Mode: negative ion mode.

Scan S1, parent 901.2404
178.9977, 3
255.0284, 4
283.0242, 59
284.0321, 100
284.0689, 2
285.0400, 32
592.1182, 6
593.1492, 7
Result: C42H45O22-; most likely C42H46O22 as [M-H]-. No structure assigned. Likely class: Flavonoids.
Structure candidates for C42H46O22 [M-H]-, most likely first: 0.23 CC1OC(OC2C(Oc3c(-c4ccc(O)cc4)oc4cc(OC5OC(COC(=O)C=Cc6ccc(O)cc6)C(O)C(O)C5O)cc(O)c4c3=O)OC(CO)C(O)C2O)C(O)C(O)C1O; 0.09 CC1OC(Oc2c(-c3ccc(O)cc3)oc3cc(OC4OC(CO)C(O)C(O)C4O)cc(O)c3c2=O)C(OC2OC(COC(=O)C=Cc3ccc(O)cc3)C(O)C(O)C2O)C(O)C1O; 0.06 Kaempferol 3-neohesperidoside-7-(2''-p-coumarylglucoside), CC1OC(OC2C(Oc3c(-c4ccc(O)cc4)oc4cc(OC5OC(CO)C(O)C(O)C5OC(=O)C=Cc5ccc(O)cc5)cc(O)c4c3=O)OC(CO)C(O)C2O)C(O)C(O)C1O; 0.62 not listed

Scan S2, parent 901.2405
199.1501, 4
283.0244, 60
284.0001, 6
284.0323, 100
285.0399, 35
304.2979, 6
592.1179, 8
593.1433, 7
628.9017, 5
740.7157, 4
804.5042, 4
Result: C42H45O22-; most likely C42H46O22 as [M-H]-. No structure assigned. Likely class: Flavonoids.
Structure candidates for C42H46O22 [M-H]-, most likely first: 0.23 CC1OC(OC2C(Oc3c(-c4ccc(O)cc4)oc4cc(OC5OC(COC(=O)C=Cc6ccc(O)cc6)C(O)C(O)C5O)cc(O)c4c3=O)OC(CO)C(O)C2O)C(O)C(O)C1O; 0.09 CC1OC(Oc2c(-c3ccc(O)cc3)oc3cc(OC4OC(CO)C(O)C(O)C4O)cc(O)c3c2=O)C(OC2OC(COC(=O)C=Cc3ccc(O)cc3)C(O)C(O)C2O)C(O)C1O; 0.06 Kaempferol 3-neohesperidoside-7-(2''-p-coumarylglucoside), CC1OC(OC2C(Oc3c(-c4ccc(O)cc4)oc4cc(OC5OC(CO)C(O)C(O)C5OC(=O)C=Cc5ccc(O)cc5)cc(O)c4c3=O)OC(CO)C(O)C2O)C(O)C(O)C1O; 0.62 not listed

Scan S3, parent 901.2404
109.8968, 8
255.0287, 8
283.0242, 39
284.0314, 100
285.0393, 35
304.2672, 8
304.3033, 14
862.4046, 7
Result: C42H45O22-; most likely C42H46O22 as [M-H]-. No structure assigned. Likely class: Flavonoids.
Structure candidates for C42H46O22 [M-H]-, most likely first: 0.23 CC1OC(OC2C(Oc3c(-c4ccc(O)cc4)oc4cc(OC5OC(COC(=O)C=Cc6ccc(O)cc6)C(O)C(O)C5O)cc(O)c4c3=O)OC(CO)C(O)C2O)C(O)C(O)C1O; 0.09 CC1OC(Oc2c(-c3ccc(O)cc3)oc3cc(OC4OC(CO)C(O)C(O)C4O)cc(O)c3c2=O)C(OC2OC(COC(=O)C=Cc3ccc(O)cc3)C(O)C(O)C2O)C(O)C1O; 0.06 Kaempferol 3-neohesperidoside-7-(2''-p-coumarylglucoside), CC1OC(OC2C(Oc3c(-c4ccc(O)cc4)oc4cc(OC5OC(CO)C(O)C(O)C5OC(=O)C=Cc5ccc(O)cc5)cc(O)c4c3=O)OC(CO)C(O)C2O)C(O)C(O)C1O; 0.62 not listed

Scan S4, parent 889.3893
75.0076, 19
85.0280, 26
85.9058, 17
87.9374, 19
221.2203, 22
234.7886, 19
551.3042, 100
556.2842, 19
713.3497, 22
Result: Tentative composition C42H65O18S-.
Structure candidates for C42H66O18S [M-H]-, most likely first: 0.07 CC1CCC2(C(=O)OC3OC(CO)C(O)C(O)C3O)CCC3(C)C(=CCC4C5(C)CCC(OC6OC(C(=O)O)C(O)C(O)C6O)C(C)(COS(=O)(=O)O)C5CCC43C)C2C1C; 0.04 CC1(C)CCC2(C(=O)OC3OC(CO)C(O)C(O)C3O)CCC3(C)C(=CCC4C5(C)CCC(OC6OC(C(=O)O)C(O)C(O)C6O)C(C)(COS(=O)(=O)O)C5CCC43C)C2C1 (in silico); 0.89 not listed

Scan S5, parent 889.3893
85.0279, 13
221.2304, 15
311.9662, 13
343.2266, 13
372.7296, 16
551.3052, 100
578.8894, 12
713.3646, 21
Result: Tentative composition C42H65O18S-.
Structure candidates for C42H66O18S [M-H]-, most likely first: 0.07 CC1CCC2(C(=O)OC3OC(CO)C(O)C(O)C3O)CCC3(C)C(=CCC4C5(C)CCC(OC6OC(C(=O)O)C(O)C(O)C6O)C(C)(COS(=O)(=O)O)C5CCC43C)C2C1C; 0.04 CC1(C)CCC2(C(=O)OC3OC(CO)C(O)C(O)C3O)CCC3(C)C(=CCC4C5(C)CCC(OC6OC(C(=O)O)C(O)C(O)C6O)C(C)(COS(=O)(=O)O)C5CCC43C)C2C1 (in silico); 0.89 not listed

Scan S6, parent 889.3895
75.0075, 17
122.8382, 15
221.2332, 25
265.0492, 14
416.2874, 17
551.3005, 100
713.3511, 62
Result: Peaks explained: 265.0492 C16H9O4-, 75.0075 C2H3O3-. Tentative composition C42H65O18S-.
Structure candidates for C42H66O18S [M-H]-, most likely first: 0.07 CC1CCC2(C(=O)OC3OC(CO)C(O)C(O)C3O)CCC3(C)C(=CCC4C5(C)CCC(OC6OC(C(=O)O)C(O)C(O)C6O)C(C)(COS(=O)(=O)O)C5CCC43C)C2C1C; 0.04 CC1(C)CCC2(C(=O)OC3OC(CO)C(O)C(O)C3O)CCC3(C)C(=CCC4C5(C)CCC(OC6OC(C(=O)O)C(O)C(O)C6O)C(C)(COS(=O)(=O)O)C5CCC43C)C2C1 (in silico); 0.89 not listed

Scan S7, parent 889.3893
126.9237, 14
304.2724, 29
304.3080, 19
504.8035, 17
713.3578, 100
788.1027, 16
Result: Precursor loses C6H8O6 to 713.3578. Tentative composition C42H65O18S-.

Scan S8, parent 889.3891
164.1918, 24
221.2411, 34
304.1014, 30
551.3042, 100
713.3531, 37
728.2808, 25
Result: Precursor loses C6H8O6 to 713.3531. Tentative composition C42H65O18S-.

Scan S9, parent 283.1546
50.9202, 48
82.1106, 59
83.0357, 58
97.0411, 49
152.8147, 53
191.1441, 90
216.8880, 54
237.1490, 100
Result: Precursor loses CH2O2 to 237.1490. Peaks explained: 237.1490 C14H21O3-, 191.1441 C13H19O-. Tentative composition C15H23O5-. Much of the strong signal is not assigned to this ion.

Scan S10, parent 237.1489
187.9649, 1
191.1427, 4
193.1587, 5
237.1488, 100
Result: Precursor loses CO2 to 193.1587, CH2O2 to 191.1427. Ion formula C14H21O3-; adduct and structure open. This scan alone may not settle the call.

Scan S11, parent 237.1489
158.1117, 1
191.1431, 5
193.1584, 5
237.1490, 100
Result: Precursor loses CO2 to 193.1584, CH2O2 to 191.1431. Tentative composition C14H21O3-.

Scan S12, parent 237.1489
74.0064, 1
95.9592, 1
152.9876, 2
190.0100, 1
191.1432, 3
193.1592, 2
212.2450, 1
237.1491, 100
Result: Precursor loses CO2 to 193.1592, CH2O2 to 191.1432. Fragments: 193.1592 C13H21O-, 191.1432 C13H19O-. Tentative composition C14H21O3-.

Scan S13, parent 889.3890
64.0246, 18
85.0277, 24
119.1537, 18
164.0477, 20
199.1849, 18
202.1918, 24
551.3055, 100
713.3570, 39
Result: Precursor loses C6H8O6 to 713.3570. Tentative composition C42H65O18S-. This scan alone may not settle the call.

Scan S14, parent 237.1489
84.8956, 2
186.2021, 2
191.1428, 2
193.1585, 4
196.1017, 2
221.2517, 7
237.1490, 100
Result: Precursor loses CO2 to 193.1585, CH2O2 to 191.1428. Ion formula C14H21O3-; adduct and structure open. This scan alone may not settle the call.

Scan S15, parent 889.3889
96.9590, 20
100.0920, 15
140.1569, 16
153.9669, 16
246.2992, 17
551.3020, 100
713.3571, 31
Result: Precursor loses C6H8O6 to 713.3571. Tentative composition C42H65O18S-.
Structure candidates for C42H66O18S [M-H]-, most likely first: 0.07 CC1CCC2(C(=O)OC3OC(CO)C(O)C(O)C3O)CCC3(C)C(=CCC4C5(C)CCC(OC6OC(C(=O)O)C(O)C(O)C6O)C(C)(COS(=O)(=O)O)C5CCC43C)C2C1C; 0.04 CC1(C)CCC2(C(=O)OC3OC(CO)C(O)C(O)C3O)CCC3(C)C(=CCC4C5(C)CCC(OC6OC(C(=O)O)C(O)C(O)C6O)C(C)(COS(=O)(=O)O)C5CCC43C)C2C1 (in silico); 0.89 not listed
